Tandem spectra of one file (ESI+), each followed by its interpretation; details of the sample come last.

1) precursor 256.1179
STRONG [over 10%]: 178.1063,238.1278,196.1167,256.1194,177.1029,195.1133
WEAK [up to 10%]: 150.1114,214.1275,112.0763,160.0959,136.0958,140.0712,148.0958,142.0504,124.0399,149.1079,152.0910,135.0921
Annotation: Best ion formula, uncertain: C12H18NO5+. This ion alone may not settle the call. RT 7.3 min.

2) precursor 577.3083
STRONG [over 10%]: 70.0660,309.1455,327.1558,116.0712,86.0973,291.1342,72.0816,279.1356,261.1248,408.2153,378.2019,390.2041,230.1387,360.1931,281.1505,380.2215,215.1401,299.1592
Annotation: By mass alone: 116.0712 C5H10NO2+, 86.0973 C5H12N+, 72.0816 C4H10N+, 70.0660 C4H8N+. RT 7.3 min.

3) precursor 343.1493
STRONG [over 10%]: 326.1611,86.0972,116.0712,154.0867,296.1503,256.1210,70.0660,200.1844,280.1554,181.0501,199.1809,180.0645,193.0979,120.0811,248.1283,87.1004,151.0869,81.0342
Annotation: Best ion formula, uncertain: C15H23N2O7+. This ion alone may not settle the call. RT 7.3 min.
Peak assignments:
  m/z 70.0660 C4H8N+
  m/z 81.0342 C5H5O+
  m/z 86.0972 C5H12N+
  m/z 116.0712 C5H10NO2+
  m/z 120.0811 C8H10N+
  m/z 151.0869 C8H11N2O+
  m/z 154.0867 C8H12NO2+
  m/z 181.0501 C9H9O4+
  m/z 193.0979 C10H13N2O2+
  m/z 248.1283 C14H18NO3+

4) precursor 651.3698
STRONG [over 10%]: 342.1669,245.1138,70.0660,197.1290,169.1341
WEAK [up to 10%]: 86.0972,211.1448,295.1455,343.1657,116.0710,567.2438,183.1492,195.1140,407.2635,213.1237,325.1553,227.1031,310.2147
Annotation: By mass alone: 169.1341 C9H17N2O+, 116.0710 C5H10NO2+, 86.0972 C5H12N+, 70.0660 C4H8N+. RT 7.3 min.

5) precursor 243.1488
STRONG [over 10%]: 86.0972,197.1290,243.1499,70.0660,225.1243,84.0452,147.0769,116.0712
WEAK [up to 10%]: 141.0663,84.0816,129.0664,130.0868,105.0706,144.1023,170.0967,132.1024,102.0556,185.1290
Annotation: Best ion formula, uncertain: C15H19N2O+. RT 7.3 min.
Peak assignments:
  m/z 70.0660 C4H8N+
  m/z 84.0452 C4H6NO+
  m/z 84.0816 C5H10N+
  m/z 86.0972 C5H12N+
  m/z 105.0706 C8H9+
  m/z 170.0967 C12H12N+
  m/z 243.1499 C15H19N2O+ (precursor)

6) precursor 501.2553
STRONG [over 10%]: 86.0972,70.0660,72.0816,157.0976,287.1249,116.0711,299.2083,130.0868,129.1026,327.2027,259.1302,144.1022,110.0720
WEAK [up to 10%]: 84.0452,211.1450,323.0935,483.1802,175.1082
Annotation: By mass alone: 157.0976 C7H13N2O2+, 144.1022 C7H14NO2+, 130.0868 C6H12NO2+, 129.1026 C6H13N2O+, 116.0711 C5H10NO2+, 110.0720 C5H8N3+, 86.0972 C5H12N+, 84.0452 C4H6NO+, 72.0816 C4H10N+, 70.0660 C4H8N+. Tentative formulas, best first: C22H37N4O9+, score 0.21. RT 7.3 min.

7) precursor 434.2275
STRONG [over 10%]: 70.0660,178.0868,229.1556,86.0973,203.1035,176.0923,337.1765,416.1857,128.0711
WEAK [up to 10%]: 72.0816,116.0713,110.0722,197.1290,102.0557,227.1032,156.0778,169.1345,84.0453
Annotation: By mass alone: 169.1345 C9H17N2O+, 156.0778 C6H10N3O2+, 128.0711 C6H10NO2+, 116.0713 C5H10NO2+, 110.0722 C5H8N3+, 102.0557 C4H8NO2+, 86.0973 C5H12N+, 84.0453 C4H6NO+, 72.0816 C4H10N+, 70.0660 C4H8N+. RT 7.3 min.

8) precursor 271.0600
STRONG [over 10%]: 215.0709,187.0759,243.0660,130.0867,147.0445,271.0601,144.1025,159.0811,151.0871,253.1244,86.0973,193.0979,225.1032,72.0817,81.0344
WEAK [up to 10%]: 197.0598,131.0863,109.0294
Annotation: Mass differences fit CO to 243.0660. By mass alone: 151.0871 C8H11N2O+, 131.0863 C10H11+, 130.0867 C6H12NO2+, 109.0294 C6H5O2+, 86.0973 C5H12N+, 81.0344 C5H5O+. RT 7.3 min.

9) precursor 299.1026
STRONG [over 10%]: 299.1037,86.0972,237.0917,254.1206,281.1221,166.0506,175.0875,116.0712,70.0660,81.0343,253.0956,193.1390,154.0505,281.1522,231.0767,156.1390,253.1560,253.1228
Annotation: By mass alone: 154.0505 C7H8NO3+, 116.0712 C5H10NO2+, 86.0972 C5H12N+, 81.0343 C5H5O+, 70.0660 C4H8N+. RT 7.3 min.

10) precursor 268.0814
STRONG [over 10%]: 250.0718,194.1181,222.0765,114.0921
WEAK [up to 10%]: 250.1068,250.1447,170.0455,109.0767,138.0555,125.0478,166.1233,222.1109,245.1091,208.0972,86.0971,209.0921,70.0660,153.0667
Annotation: Ion C12H14NO6+, likely [M+H]+ of C12H13NO6; structure open. RT 7.3 min.
Peak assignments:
  m/z 138.0555 C7H8NO2+
  m/z 170.0455 C7H8NO4+
  m/z 222.0765 C11H12NO4+
  m/z 250.0718 C12H12NO5+

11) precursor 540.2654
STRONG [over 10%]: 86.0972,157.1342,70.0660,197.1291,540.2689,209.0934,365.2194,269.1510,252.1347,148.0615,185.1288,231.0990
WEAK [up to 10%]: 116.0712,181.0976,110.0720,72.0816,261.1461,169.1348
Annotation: Ion C24H38N5O9+, likely [M+H]+ of C24H37N5O9; structure open. RT 7.3 min.
Peak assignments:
  m/z 70.0660 C4H8N+
  m/z 72.0816 C4H10N+
  m/z 86.0972 C5H12N+
  m/z 110.0720 C5H8N3+
  m/z 116.0712 C5H10NO2+
  m/z 157.1342 C8H17N2O+
  m/z 169.1348 C9H17N2O+
  m/z 181.0976 C9H13N2O2+
  m/z 185.1288 C9H17N2O2+
  m/z 197.1291 C10H17N2O2+
  m/z 209.0934 C10H13N2O3+
  m/z 231.0990 C9H15N2O5+
  m/z 252.1347 C12H18N3O3+
  m/z 261.1461 C11H21N2O5+
  m/z 269.1510 C13H21N2O4+
  m/z 540.2689 C24H38N5O9+ (precursor)

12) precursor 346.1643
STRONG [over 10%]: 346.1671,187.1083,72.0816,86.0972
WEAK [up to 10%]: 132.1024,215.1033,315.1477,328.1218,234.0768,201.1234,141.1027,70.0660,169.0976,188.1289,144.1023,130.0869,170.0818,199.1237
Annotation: By mass alone: 132.1024 C6H14NO2+, 86.0972 C5H12N+, 72.0816 C4H10N+. RT 7.3 min.

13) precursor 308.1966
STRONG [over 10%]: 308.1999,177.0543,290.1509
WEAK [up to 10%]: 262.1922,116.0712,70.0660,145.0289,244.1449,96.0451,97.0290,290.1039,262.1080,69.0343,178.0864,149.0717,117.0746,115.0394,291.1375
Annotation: Best ion formula, uncertain: C16H26N3O3+. RT 7.3 min.
Peak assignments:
  m/z 70.0660 C4H8N+
  m/z 96.0451 C5H6NO+
  m/z 97.0290 C5H5O2+
  m/z 116.0712 C5H10NO2+
  m/z 145.0289 C9H5O2+
  m/z 177.0543 C8H7N3O2+•
  m/z 244.1449 C14H18N3O+
  m/z 262.1922 C15H24N3O+
  m/z 308.1999 C16H26N3O3+ (precursor)

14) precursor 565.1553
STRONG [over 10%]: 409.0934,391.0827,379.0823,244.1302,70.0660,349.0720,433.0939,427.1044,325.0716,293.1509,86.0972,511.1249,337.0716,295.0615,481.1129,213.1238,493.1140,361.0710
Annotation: By mass alone: 86.0972 C5H12N+, 70.0660 C4H8N+. RT 7.3 min.

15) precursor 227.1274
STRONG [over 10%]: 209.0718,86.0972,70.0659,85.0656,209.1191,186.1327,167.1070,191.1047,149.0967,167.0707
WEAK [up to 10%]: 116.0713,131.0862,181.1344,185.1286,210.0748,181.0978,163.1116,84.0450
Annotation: Mass differences fit H2O to 209.1191, C2H4O2 to 167.1070. By mass alone: 149.0967 C10H13O+, 86.0972 C5H12N+, 85.0656 C5H9O+, 70.0659 C4H8N+. RT 7.3 min.

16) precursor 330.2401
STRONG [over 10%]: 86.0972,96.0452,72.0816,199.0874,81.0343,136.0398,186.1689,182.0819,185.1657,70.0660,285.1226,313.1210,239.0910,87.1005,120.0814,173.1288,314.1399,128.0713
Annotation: Best ion formula, uncertain: C16H32N3O4+. This scan alone may not settle the call. RT 7.4 min.
Peak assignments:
  m/z 70.0660 C4H8N+
  m/z 72.0816 C4H10N+
  m/z 81.0343 C5H5O+
  m/z 86.0972 C5H12N+
  m/z 96.0452 C5H6NO+
  m/z 120.0814 C8H10N+
  m/z 128.0713 C6H10NO2+
  m/z 136.0398 C7H6NO2+
  m/z 173.1288 C8H17N2O2+
  m/z 185.1657 C10H21N2O+

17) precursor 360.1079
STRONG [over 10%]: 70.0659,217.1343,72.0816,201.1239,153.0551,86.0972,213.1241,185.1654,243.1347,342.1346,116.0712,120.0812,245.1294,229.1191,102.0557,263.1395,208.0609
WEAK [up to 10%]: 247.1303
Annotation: By mass alone: 153.0551 C8H9O3+, 120.0812 C8H10N+, 116.0712 C5H10NO2+, 102.0557 C4H8NO2+, 86.0972 C5H12N+, 72.0816 C4H10N+, 70.0659 C4H8N+. RT 7.4 min.

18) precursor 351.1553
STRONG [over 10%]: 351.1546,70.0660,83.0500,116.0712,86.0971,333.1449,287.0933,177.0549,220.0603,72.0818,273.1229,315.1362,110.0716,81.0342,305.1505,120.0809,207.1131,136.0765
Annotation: Best ion formula, uncertain: C17H23N2O6+. RT 7.4 min.
Peak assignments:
  m/z 70.0660 C4H8N+
  m/z 72.0818 C4H10N+
  m/z 81.0342 C5H5O+
  m/z 83.0500 C5H7O+
  m/z 86.0971 C5H12N+
  m/z 116.0712 C5H10NO2+
  m/z 120.0809 C8H10N+
  m/z 136.0765 C8H10NO+
  m/z 177.0549 C10H9O3+
  m/z 207.1131 C11H15N2O2+
  m/z 273.1229 C12H19NO6+•
  m/z 287.0933 C16H15O5+
  m/z 305.1505 C16H21N2O4+
  m/z 315.1362 C17H19N2O4+
  m/z 333.1449 C17H21N2O5+
  m/z 351.1546 C17H23N2O6+ (precursor)

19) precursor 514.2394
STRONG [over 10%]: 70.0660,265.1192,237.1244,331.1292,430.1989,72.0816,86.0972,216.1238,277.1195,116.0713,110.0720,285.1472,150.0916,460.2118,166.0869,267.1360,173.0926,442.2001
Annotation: By mass alone: 173.0926 C7H13N2O3+, 116.0713 C5H10NO2+, 110.0720 C5H8N3+, 86.0972 C5H12N+, 72.0816 C4H10N+, 70.0660 C4H8N+. RT 7.4 min.

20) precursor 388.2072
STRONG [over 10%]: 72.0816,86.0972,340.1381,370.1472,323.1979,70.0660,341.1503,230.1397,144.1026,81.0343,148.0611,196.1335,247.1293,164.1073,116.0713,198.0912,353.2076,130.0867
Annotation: Ion C17H30N3O7+, likely [M+H]+ of C17H29N3O7; structure open. RT 7.4 min.
Peak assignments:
  m/z 70.0660 C4H8N+
  m/z 72.0816 C4H10N+
  m/z 81.0343 C5H5O+
  m/z 86.0972 C5H12N+
  m/z 116.0713 C5H10NO2+
  m/z 130.0867 C6H12NO2+
  m/z 144.1026 C7H14NO2+
  m/z 148.0611 C5H10NO4+
  m/z 164.1073 C10H14NO+
  m/z 196.1335 C11H18NO2+
  m/z 230.1397 C11H20NO4+
  m/z 247.1293 C10H19N2O5+

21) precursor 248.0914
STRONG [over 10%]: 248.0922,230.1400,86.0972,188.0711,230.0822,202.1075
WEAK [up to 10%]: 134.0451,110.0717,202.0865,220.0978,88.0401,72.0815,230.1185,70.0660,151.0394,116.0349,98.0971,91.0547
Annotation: Best ion formula, uncertain: C13H14NO4+. RT 7.4 min.

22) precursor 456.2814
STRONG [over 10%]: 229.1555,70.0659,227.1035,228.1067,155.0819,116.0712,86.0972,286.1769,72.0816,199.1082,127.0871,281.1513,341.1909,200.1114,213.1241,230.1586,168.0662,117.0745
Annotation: Ion C21H38N5O6+, likely [M+H]+ of C21H37N5O6; structure open. RT 7.4 min.
Peak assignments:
  m/z 70.0659 C4H8N+
  m/z 72.0816 C4H10N+
  m/z 86.0972 C5H12N+
  m/z 116.0712 C5H10NO2+
  m/z 127.0871 C6H11N2O+
  m/z 155.0819 C7H11N2O2+
  m/z 168.0662 C8H10NO3+
  m/z 199.1082 C9H15N2O3+
  m/z 213.1241 C10H17N2O3+
  m/z 227.1035 C10H15N2O4+
  m/z 229.1555 C11H21N2O3+
  m/z 281.1513 C14H21N2O4+
  m/z 286.1769 C13H24N3O4+

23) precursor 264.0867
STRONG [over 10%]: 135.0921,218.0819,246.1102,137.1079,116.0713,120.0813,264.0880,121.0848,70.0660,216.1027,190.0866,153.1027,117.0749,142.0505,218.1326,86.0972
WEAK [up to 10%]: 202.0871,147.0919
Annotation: Best ion formula, uncertain: C13H14NO5+. This scan alone may not settle the call. RT 7.4 min.

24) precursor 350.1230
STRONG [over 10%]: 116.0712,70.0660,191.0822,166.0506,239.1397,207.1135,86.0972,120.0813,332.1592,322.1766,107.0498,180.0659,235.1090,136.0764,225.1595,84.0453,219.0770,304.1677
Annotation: Best ion formula, uncertain: C17H20NO7+. RT 7.4 min.
Peak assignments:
  m/z 70.0660 C4H8N+
  m/z 84.0453 C4H6NO+
  m/z 86.0972 C5H12N+
  m/z 107.0498 C7H7O+
  m/z 116.0712 C5H10NO2+
  m/z 120.0813 C8H10N+
  m/z 136.0764 C8H10NO+
  m/z 166.0506 C8H8NO3+
  m/z 180.0659 C9H10NO3+

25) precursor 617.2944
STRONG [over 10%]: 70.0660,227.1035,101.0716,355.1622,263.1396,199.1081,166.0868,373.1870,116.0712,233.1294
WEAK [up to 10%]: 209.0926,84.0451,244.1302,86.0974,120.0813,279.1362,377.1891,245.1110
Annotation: Best ion formula, uncertain: C29H41N6O9+. This ion alone may not settle the call. RT 7.4 min.
Peak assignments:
  m/z 70.0660 C4H8N+
  m/z 84.0451 C4H6NO+
  m/z 86.0974 C5H12N+
  m/z 101.0716 C4H9N2O+
  m/z 116.0712 C5H10NO2+
  m/z 120.0813 C8H10N+
  m/z 166.0868 C9H12NO2+
  m/z 199.1081 C9H15N2O3+
  m/z 209.0926 C10H13N2O3+
  m/z 227.1035 C10H15N2O4+
  m/z 233.1294 C13H17N2O2+
  m/z 244.1302 C10H18N3O4+
  m/z 245.1110 C5H17N4O7+
  m/z 263.1396 C14H19N2O3+
  m/z 355.1622 C15H23N4O6+
  m/z 373.1870 C18H29O8+

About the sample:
Source given for the study: cereal vinegar sediment (food)
MS platform: Q Exactive HF-X
Preparation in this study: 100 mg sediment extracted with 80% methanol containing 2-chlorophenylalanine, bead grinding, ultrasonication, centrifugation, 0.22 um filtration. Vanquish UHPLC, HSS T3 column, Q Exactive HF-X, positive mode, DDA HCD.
Sample: material: cereal vinegar sediment; method: positive mode, HSS T3, Q Exactive HF-X; extract: 80% methanol
Project: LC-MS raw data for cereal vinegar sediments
Tags: cereal vinegar sediment, LC-MS
MassIVE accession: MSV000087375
